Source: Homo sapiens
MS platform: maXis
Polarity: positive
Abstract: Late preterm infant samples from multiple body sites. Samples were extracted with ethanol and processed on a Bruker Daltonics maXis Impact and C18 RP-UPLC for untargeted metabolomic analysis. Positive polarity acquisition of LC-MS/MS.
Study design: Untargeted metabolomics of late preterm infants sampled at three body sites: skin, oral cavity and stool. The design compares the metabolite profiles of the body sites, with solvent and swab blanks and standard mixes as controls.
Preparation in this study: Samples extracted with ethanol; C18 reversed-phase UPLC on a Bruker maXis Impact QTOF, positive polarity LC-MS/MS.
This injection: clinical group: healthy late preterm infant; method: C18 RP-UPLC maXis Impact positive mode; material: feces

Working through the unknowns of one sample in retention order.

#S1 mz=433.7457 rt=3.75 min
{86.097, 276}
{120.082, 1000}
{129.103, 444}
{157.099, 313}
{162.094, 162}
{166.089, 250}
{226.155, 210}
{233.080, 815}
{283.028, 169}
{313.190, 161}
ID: Small ions: 86.097 C5H12N+. Possible markers: 86.097 (leucine or isoleucine immonium).

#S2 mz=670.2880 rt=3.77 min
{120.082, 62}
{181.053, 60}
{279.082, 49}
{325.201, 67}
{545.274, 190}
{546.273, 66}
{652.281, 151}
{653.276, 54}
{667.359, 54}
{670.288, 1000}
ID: Ranked ion formulas (unconfirmed): C28H49NO15P+ 0.81. The first would be C28H48NO15P as [M+H]+. Assuming C28H49NO15P+: fragment formulas: 652.281 C28H47NO14P+, 545.274 C23H46O12P+, 325.201 C18H29O5+, 120.082 C8H10N+. Neutral losses: H2O to 652.281.

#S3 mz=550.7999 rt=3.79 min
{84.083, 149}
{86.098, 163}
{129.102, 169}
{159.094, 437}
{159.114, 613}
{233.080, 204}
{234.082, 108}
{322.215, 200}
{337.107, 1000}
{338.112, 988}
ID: Small ions: 86.098 C5H12N+, 84.083 C5H10N+. Possible markers: 86.098 (leucine or isoleucine immonium).

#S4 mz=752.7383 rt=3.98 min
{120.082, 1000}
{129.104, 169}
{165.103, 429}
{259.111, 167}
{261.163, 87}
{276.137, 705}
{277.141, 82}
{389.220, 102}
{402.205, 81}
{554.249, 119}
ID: Small ions: 129.104 C6H13N2O+.

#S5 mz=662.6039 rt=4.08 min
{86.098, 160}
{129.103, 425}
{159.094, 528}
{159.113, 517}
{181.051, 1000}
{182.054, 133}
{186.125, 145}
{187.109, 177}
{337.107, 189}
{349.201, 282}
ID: Small ions: 86.098 C5H12N+. Possible markers: 86.098 (leucine or isoleucine immonium).

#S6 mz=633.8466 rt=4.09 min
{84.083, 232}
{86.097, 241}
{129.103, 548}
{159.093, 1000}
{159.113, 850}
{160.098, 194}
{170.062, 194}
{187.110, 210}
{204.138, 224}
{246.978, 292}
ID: Small ions: 86.097 C5H12N+, 84.083 C5H10N+. Possible markers: 86.097 (leucine or isoleucine immonium), 84.083 (lysine or pipecolate immonium).

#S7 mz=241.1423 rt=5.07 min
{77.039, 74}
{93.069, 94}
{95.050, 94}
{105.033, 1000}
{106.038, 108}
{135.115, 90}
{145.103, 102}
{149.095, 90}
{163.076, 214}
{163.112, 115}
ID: Ranked ion formulas (unconfirmed): C13H21O4+ 0.30.

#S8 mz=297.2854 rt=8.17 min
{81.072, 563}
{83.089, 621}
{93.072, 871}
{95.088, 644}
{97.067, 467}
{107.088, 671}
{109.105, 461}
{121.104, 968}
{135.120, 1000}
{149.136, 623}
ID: Small ions: 97.067 C6H9O+.

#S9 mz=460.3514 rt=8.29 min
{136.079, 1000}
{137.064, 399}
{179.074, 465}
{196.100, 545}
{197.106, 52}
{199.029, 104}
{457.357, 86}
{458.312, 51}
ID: Ranked ion formulas (unconfirmed): C25H50NO4S+ 0.09.

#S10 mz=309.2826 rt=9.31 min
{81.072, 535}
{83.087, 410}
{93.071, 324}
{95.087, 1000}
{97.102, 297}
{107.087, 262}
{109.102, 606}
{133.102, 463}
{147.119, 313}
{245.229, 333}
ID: Ranked ion formulas (unconfirmed): C20H37O2+ 0.31. Small ions: 109.102 C8H13+, 107.087 C8H11+, 97.102 C7H13+, 95.087 C7H11+, 93.071 C7H9+, 83.087 C6H11+, 81.072 C6H9+.

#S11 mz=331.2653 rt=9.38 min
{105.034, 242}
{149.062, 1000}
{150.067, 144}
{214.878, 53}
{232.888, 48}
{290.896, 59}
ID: Ranked ion formulas (unconfirmed): C22H35O2+ 0.60. The first would be C22H34O2 as [M+H]+. Assuming C22H35O2+: fragment formulas: 149.062 C9H9O2+, 105.034 C7H5O+.

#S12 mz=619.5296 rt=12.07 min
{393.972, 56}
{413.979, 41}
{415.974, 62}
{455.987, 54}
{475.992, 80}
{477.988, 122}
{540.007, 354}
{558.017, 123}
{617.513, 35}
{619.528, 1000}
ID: Tentative composition C39H71O5+.
